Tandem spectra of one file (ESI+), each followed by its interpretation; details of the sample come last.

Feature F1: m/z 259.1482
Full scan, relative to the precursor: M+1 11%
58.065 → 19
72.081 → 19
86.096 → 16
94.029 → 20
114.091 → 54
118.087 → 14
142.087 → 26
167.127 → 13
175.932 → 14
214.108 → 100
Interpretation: Low-mass fragments fit 142.087 C7H12NO2+, 114.091 C6H12NO+, 72.081 C4H10N+. RT 2.7 min. Energy setting: 30.

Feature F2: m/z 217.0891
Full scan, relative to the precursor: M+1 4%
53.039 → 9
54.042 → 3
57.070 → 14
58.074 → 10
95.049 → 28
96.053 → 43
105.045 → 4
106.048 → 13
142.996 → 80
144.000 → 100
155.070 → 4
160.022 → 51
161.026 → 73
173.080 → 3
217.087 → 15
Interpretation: Reads as magnesium adduct ion (MgC4H16N3O4Na+). (p = 0.55). RT 2.7 min. Energy setting: 30.

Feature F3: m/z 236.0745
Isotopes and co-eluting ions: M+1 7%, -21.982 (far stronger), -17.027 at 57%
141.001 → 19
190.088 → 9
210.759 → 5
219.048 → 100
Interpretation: Mass differences fit NH3 to 219.048. Main product ions: 219.048 C12H11O2S+, 190.088 C11H12NO2+, 141.001 C6H5O2S+. Ion formula probably C12H14NO2S+. (p = 0.88). RT 2.8 min. Energy setting: 30.

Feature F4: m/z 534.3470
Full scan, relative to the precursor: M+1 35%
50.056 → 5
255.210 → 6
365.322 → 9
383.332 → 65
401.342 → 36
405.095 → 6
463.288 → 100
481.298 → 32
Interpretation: Ion C27H52NO7S+, likely [M+NH4]+ of C27H48O7S; structure open. RT 2.8 min. Energy setting: 30.

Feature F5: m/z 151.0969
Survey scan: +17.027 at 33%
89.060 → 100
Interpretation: Ion C6H15O4+, likely [M+H]+ of C6H14O4; structure open. (p = 0.90). RT 2.8 min. Energy setting: 30.
Ranked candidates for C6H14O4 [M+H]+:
Triethylene glycol, OCCOCCOCCO 0.41
not listed 0.59

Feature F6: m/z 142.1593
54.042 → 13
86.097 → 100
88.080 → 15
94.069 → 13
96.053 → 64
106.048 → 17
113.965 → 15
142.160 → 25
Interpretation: Mass differences fit C4H8 to 86.097. Ion formula C9H20N+; adduct and structure open. Much of the strong signal is not assigned to this ion. The spectrum may be mixed. RT 2.8 min. Energy setting: 30.

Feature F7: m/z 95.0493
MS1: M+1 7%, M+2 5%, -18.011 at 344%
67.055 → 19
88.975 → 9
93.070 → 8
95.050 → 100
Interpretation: Mass differences fit CO to 67.055. Ion formula probably C6H7O+. (p = 0.84). RT 2.8 min. Energy setting: 30.

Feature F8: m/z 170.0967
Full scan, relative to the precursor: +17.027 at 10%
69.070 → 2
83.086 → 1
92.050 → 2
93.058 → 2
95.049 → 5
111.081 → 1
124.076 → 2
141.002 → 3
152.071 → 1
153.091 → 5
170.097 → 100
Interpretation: Mass differences fit C6H6 to 92.050. Ion formula C12H12N+; adduct and structure open. May be an in-source fragment. RT 2.8 min. Energy setting: 30.

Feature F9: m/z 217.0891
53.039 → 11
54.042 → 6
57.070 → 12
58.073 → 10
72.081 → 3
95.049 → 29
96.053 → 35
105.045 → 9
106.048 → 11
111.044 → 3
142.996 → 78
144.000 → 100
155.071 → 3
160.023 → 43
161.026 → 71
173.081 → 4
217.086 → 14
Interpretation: Reads as magnesium adduct ion (MgC4H16N3O4Na+). (p = 0.55). RT 2.8 min. Energy setting: 30.

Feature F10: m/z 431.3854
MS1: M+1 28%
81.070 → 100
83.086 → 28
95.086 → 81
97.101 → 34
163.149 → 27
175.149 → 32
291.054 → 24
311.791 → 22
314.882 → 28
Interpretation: Low-mass fragments fit 95.086 C7H11+, 83.086 C6H11+, 81.070 C6H9+. RT 2.8 min. Energy setting: 30.

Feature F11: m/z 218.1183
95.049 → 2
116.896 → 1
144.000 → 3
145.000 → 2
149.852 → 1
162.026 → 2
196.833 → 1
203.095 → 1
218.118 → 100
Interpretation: Ion formula C13H16NO2+; adduct and structure open. This scan alone may not settle the call. RT 2.8 min. Energy setting: 30.

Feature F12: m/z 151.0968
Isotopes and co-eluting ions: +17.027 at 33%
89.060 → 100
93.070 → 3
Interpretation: Likely Triethylene glycol, OCCOCCOCCO (C6H14O4, [M+H]+). Class: Organooxygen compounds. (p = 0.76). RT 2.8 min. Energy setting: 30.
Ranked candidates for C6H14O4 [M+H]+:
Triethylene glycol, OCCOCCOCCO 0.76
not listed 0.24

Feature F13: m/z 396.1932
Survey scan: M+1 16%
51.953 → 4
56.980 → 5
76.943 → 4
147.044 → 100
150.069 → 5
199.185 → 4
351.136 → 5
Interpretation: Ion formula C22H26N3O4+; adduct and structure open. This scan alone may not settle the call. (p = 0.97). RT 2.8 min. Energy setting: 30.

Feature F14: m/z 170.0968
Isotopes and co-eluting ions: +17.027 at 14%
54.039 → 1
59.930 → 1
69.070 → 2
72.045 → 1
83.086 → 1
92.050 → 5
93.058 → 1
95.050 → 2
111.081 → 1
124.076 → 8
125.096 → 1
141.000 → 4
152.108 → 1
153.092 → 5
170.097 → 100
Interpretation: Mass differences fit C6H6 to 92.050. Ion formula C12H12N+; adduct and structure open. RT 2.9 min. Energy setting: 30.

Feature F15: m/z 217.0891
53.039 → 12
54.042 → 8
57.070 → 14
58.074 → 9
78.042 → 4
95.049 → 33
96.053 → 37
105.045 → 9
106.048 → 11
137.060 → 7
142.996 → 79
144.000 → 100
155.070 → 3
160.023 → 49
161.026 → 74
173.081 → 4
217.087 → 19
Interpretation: Reads as magnesium adduct ion (MgC4H16N3O4Na+). (p = 0.55). RT 2.9 min. Energy setting: 30.

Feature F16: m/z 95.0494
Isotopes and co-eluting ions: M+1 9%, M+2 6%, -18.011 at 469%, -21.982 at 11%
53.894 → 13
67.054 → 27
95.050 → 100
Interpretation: Mass differences fit CO to 67.054. Ion formula C6H7O+; adduct and structure open. This scan alone may not settle the call. (p = 0.91). RT 2.9 min. Energy setting: 30.

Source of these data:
Mass spectrometer: Thermo Q Exactive Plus Orbitrap
Run type: pooled QC
Method: HILIC, positive mode
Sample metadata: material: Jejunum
Dataset: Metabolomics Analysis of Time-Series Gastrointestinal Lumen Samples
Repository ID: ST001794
